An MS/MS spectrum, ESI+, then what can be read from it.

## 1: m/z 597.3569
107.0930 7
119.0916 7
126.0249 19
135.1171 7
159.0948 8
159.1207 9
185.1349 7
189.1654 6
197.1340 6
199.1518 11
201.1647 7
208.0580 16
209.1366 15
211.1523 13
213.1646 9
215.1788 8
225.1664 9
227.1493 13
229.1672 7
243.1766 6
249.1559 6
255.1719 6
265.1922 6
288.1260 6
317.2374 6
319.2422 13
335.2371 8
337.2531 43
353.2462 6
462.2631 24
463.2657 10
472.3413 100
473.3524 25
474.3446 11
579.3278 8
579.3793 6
Tentative composition C31H53N2O7S+. Elutes at 3.7 min.
Peak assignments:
  135.1171 C10H15+
  159.0948 C7H15N2S+
  159.1207 C9H19S+
  185.1349 C11H21S+
  189.1654 C11H25S+
  199.1518 C12H23S+
  201.1647 C15H21+
  211.1523 C13H23S+
  213.1646 C16H21+
  215.1788 C16H23+
  225.1664 C14H25S+
  243.1766 C14H27OS+
  288.1260 C13H22NO4S+

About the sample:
Source given for the study: animalia
Instrument: maXis
Preparation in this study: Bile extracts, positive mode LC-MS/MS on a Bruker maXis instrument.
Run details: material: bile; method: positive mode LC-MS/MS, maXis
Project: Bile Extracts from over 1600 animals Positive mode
